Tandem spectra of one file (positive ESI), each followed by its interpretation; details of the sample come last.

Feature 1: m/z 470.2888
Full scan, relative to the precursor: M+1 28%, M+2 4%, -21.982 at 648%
196.8493 1
395.2560 1 C24H36NaO3+
413.2676 1 C24H38NaO4+
470.2887 100 C26H41NNaO5+ precursor
Call: C26H41NNaO5+; most likely C26H41NO5 as [M+Na]+. No structure assigned. Class: Steroids and steroid derivatives. A better scan would help confirm this. Confidence 0.76. Elutes at 4.0 min. CE 30.
Structure candidates for C26H41NO5 [M+Na]+, most likely first: CC(CCC(=O)NCC(=O)O)C1CCC2C3CCC4CC(O)CCC4(C)C3CC(=O)C12C (in silico) 0.08; 7-oxo-glycolithocholate, CC(CCC(=O)NCC(=O)O)C1CCC2C3C(=O)CC4CC(O)CCC4(C)C3CCC12C 0.03; not listed 0.89

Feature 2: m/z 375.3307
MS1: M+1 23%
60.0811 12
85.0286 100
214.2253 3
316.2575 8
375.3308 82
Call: Fragments with one fitting formula: 85.0286 C4H5O2+, 60.0811 C3H10N+. Often a marker: 85.0286 (the acylcarnitine marker); isomers are possible. No confident formula. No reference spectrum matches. Elutes at 4.0 min. CE 30.

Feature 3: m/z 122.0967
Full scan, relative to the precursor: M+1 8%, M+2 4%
79.0543 1 C6H7+
81.0700 1 C6H9+
122.0967 100 C8H12N+ precursor
Call: The ion is C8H12N+. A better scan would help confirm this. Confidence 0.98. Elutes at 4.0 min. CE 30.

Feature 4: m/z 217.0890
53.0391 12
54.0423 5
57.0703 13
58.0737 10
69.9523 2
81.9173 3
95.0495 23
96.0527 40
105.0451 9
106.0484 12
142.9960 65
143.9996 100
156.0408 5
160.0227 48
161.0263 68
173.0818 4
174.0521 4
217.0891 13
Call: Likely magnesium adduct ion: MgC4H16N3O4Na+. Confidence 0.55. Elutes at 4.0 min. CE 30.

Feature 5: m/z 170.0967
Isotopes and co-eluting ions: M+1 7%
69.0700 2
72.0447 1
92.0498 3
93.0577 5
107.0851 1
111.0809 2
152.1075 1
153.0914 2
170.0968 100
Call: The ion is C12H12N+. Elutes at 4.0 min. CE 30.

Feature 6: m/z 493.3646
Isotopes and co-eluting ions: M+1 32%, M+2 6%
145.1015 15 C11H13+
149.1326 6 C11H17+
197.1676 4
199.1491 3
201.1640 3
215.1796 5 C16H23+
245.1544 3
255.1733 3
309.2585 61
319.2414 7
337.2530 18
355.2639 42
373.2748 17 C24H37O3+
412.2857 10 C26H38NO3+
430.2963 25 C26H40NO4+
448.3066 100 C26H42NO5+
Call: C28H49N2O5+; most likely C28H45NO5 as [M+NH4]+. No structure assigned. Confidence 0.81. Elutes at 4.0 min. CE 30.

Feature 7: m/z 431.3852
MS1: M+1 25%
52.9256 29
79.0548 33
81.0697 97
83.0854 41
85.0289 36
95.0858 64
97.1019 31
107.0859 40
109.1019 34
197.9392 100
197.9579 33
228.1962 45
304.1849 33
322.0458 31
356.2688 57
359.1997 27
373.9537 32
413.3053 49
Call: Fragments with one fitting formula: 109.1019 C8H13+, 107.0859 C8H11+, 95.0858 C7H11+, 85.0289 C4H5O2+, 83.0854 C6H11+, 81.0697 C6H9+, 79.0548 C6H7+. No confident formula. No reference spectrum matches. Elutes at 4.0 min. CE 30.

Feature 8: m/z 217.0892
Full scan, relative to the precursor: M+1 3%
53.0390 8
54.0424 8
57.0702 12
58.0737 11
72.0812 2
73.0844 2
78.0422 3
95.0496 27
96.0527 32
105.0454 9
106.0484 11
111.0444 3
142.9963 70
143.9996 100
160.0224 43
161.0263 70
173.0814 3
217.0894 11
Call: Likely magnesium adduct ion: MgC4H16N3O4Na+. Confidence 0.55. Elutes at 4.1 min. CE 30.

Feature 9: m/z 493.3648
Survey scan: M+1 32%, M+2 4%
109.1017 2
145.1015 15 C11H13+
147.1174 3
149.1332 6 C11H17+
201.1637 3
215.1801 3
227.1805 3
245.1542 4
309.2583 59
319.2422 8
337.2526 21
355.2641 43
373.2746 15 C24H37O3+
412.2837 10
430.2965 23 C26H40NO4+
448.3067 100 C26H42NO5+
Call: C28H49N2O5+; most likely C28H45NO5 as [M+NH4]+. No structure assigned. Confidence 0.81. Elutes at 4.1 min. CE 30.

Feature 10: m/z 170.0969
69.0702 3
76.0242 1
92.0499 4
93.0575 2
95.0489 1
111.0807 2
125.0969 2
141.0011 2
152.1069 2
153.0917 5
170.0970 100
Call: The ion is C12H12N+. Elutes at 4.1 min. CE 30.

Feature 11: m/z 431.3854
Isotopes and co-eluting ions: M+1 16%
81.0702 100 C6H9+
87.9446 26
95.0860 48 C7H11+
109.1013 44 C8H13+
163.1489 41 C12H19+
197.9232 73
285.9140 25
304.1814 33
406.2866 26
413.3010 29
Call: Ion formula probably C24H51N2O4+. A better scan would help confirm this. Confidence 0.77. Elutes at 4.1 min. CE 30.

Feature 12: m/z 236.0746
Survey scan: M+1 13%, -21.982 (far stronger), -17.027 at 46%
65.9053 6
129.1555 5
141.0006 31 C6H5O2S+
198.9357 5
200.1240 6
200.1417 10
219.0480 100 C12H11O2S+
Call: Ion formula probably C12H14NO2S+. Confidence 0.72. Elutes at 4.1 min. CE 30.

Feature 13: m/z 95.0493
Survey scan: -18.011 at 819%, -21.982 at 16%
67.0544 66 C5H7+
76.9196 12
95.0495 100 C6H7O+ precursor
Call: The ion is C6H7O+. A better scan would help confirm this. Confidence 0.94. Elutes at 4.1 min. CE 30.

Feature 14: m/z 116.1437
60.9351 6
74.0966 68 C4H12N+
116.1439 100 C7H18N+ precursor
Call: C7H18N+; most likely C7H17N as [M+H]+. No structure assigned. Class: Organonitrogen compounds. A better scan would help confirm this. Confidence 0.87. Elutes at 4.1 min. CE 30.

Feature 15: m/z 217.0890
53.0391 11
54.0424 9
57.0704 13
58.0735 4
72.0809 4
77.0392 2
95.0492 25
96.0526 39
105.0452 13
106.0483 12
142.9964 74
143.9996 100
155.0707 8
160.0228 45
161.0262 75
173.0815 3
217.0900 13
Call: Likely magnesium adduct ion: MgC4H16N3O4Na+. Confidence 0.55. Elutes at 4.1 min. CE 30.

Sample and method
Organism: Homo sapiens
Acquired on: Thermo Q Exactive Plus Orbitrap
Material: jejunum lumen supernatant
Method: HILIC, positive mode
Time: time point 18
Sample: factor: Time point 18
Title: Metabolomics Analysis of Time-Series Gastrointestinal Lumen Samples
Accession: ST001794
